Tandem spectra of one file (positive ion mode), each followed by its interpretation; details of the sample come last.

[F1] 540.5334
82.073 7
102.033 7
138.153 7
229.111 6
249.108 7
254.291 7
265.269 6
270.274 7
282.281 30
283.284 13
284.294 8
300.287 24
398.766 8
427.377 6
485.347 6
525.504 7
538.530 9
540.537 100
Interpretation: Fragments with one fitting formula: 102.033 C7H4N+. Observed at 661 s.

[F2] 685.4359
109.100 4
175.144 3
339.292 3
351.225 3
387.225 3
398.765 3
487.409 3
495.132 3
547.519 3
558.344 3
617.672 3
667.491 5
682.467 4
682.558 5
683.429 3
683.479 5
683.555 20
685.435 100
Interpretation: The ion is C42H63NaO4P+. Another ion of the same compound would help confirm this. Observed at 675 s.

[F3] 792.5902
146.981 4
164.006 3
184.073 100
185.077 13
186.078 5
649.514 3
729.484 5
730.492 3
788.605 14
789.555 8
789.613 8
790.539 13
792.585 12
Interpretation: C46H83NO7P+; most likely C46H82NO7P as [M+H]+. No structure assigned. Observed at 685 s.
Fragment ions: 184.073: C5H15NO4P+; 792.585: C46H83NO7P+ (precursor)

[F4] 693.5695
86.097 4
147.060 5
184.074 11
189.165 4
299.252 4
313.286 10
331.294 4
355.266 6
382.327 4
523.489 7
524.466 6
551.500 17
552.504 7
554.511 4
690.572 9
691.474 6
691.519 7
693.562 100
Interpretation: No confident match or formula. Observed at 667 s.

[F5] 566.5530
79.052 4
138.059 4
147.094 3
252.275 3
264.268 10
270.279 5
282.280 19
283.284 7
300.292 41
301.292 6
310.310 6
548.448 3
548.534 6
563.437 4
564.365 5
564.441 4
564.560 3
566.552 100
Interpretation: The ion is C36H72NO3+. This scan alone may not settle the call. Observed at 678 s.

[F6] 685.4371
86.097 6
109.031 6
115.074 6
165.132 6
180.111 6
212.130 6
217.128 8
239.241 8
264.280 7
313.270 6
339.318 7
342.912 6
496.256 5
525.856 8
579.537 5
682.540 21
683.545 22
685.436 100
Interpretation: Unknown. Observed at 673 s.

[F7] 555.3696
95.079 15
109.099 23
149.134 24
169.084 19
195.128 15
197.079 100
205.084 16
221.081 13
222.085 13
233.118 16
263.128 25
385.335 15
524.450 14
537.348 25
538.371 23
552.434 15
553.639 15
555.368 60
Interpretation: Best ion formula, uncertain: C34H51O6+. Observed at 662 s.

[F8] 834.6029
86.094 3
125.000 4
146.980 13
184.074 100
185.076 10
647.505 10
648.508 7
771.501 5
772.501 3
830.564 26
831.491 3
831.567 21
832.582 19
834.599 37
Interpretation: Probably PC 40:6, C48H84NO8P, as [M+H]+. Observed at 670 s.
Fragment ions: 184.074: C5H15NO4P+; 648.508: C39H71NO4P+; 834.599: C48H85NO8P+ (precursor)

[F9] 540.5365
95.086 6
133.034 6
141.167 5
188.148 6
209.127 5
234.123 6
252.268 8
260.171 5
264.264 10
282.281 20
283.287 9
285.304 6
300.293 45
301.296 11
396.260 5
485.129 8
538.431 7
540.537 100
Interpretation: Fragments with one fitting formula: 95.086 C7H11+. Observed at 665 s.

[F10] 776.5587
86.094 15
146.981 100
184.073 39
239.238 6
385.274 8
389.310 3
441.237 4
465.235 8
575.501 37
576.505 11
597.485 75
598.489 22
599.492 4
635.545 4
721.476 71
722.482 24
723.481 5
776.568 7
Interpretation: The ion is C45H79NO7P+. This scan alone may not settle the call. Observed at 679 s.

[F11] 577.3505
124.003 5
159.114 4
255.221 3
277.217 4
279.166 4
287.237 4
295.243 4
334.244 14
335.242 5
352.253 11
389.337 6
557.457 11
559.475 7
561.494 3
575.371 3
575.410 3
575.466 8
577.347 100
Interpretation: Best ion formula, uncertain: C34H50NaO6+. Another ion of the same compound would help confirm this. Observed at 665 s.

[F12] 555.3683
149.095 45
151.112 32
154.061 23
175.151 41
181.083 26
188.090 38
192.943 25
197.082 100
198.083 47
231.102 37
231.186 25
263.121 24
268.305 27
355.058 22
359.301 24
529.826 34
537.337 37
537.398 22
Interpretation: Best ion formula, uncertain: C34H51O6+. This scan alone may not settle the call. Much of the strong signal is not assigned to this ion. Observed at 663 s.

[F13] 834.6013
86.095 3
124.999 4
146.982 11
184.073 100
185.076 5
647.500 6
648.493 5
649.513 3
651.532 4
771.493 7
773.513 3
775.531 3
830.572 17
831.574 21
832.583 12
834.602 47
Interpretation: Probably PC 40:6, C48H84NO8P, as [M+H]+. Observed at 685 s.
Fragment ions: 184.073: C5H15NO4P+; 647.500: C36H72O7P+; 648.493: C35H71NO7P+; 834.602: C48H85NO8P+ (precursor)

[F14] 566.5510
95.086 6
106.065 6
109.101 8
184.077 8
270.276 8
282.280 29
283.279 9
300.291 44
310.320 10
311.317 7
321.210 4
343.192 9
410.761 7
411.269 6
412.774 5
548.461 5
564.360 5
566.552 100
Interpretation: Fragments with one fitting formula: 109.101 C8H13+, 106.065 C7H8N+, 95.086 C7H11+. Observed at 647 s.

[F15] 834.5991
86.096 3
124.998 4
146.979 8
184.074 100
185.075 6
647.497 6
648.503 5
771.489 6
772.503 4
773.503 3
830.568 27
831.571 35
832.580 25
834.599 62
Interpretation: Best ion formula, uncertain: C48H85NO8P+. Observed at 676 s.

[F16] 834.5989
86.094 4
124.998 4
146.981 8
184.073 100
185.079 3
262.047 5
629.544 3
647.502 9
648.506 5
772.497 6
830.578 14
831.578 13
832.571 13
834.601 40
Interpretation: Probably PC 40:6, C48H84NO8P, as [M+H]+. Observed at 682 s.
Fragment ions: 184.073: C5H15NO4P+; 262.047: C9H13NO6P+; 834.601: C48H85NO8P+ (precursor)

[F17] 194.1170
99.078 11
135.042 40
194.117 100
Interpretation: The ion is C11H16NO2+. This scan alone may not settle the call. Observed at 679 s.

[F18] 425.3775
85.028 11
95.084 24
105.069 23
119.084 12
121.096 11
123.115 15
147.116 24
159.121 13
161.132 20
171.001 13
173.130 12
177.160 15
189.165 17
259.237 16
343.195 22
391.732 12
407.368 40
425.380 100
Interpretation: Fragments with one fitting formula: 161.132 C12H17+, 147.116 C11H15+, 105.069 C8H9+, 85.028 C4H5O2+. Observed at 660 s.

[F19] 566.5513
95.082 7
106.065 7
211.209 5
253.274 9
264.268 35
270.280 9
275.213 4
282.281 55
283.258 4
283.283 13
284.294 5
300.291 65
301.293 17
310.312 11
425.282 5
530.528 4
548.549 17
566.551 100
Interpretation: Best ion formula, uncertain: C36H72NO3+. Observed at 680 s.

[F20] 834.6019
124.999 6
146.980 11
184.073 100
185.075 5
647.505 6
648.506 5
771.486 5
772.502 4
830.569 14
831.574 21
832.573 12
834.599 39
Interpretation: Probably PC 40:6, C48H84NO8P, as [M+H]+. Observed at 674 s.
Fragment ions: 124.999: C2H6O4P+; 184.073: C5H15NO4P+; 834.599: C48H85NO8P+ (precursor)

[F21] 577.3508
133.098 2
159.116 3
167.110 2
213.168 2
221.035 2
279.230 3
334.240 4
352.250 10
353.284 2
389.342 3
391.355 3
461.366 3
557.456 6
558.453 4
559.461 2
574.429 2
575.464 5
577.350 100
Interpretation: Best ion formula, uncertain: C34H50NaO6+. Another ion of the same compound would help confirm this. Observed at 661 s.

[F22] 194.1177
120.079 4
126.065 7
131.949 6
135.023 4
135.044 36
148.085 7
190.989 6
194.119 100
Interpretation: Mass differences fit C3H9N to 135.044. Ranked ion formulas (unconfirmed): C11H16NO2+ (30% of fragment height). Observed at 648 s.

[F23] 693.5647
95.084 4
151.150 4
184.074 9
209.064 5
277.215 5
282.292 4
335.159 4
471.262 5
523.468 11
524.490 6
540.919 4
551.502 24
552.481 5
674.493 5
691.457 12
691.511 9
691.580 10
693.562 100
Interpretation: Fragments with one fitting formula: 95.084 C7H11+. Observed at 647 s.

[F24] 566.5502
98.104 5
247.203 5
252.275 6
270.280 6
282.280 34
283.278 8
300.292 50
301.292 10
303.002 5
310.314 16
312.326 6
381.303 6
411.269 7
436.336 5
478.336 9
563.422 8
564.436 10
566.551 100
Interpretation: Best ion formula, uncertain: C36H72NO3+. Observed at 648 s.

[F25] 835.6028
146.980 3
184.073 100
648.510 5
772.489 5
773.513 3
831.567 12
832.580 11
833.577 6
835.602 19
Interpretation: Probably PC 40:6, C48H84NO8P, as [M+H]+. The selected precursor is its M+1 isotope peak. Observed at 668 s.

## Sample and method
Species: Mus musculus
Acquired on: maXis
Preparation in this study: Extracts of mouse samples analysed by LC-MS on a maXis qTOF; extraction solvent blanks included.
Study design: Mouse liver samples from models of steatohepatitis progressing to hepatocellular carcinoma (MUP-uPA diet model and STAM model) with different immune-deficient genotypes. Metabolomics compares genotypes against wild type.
This injection: model: MUP-uPA; genotype: Iga knockout
Title: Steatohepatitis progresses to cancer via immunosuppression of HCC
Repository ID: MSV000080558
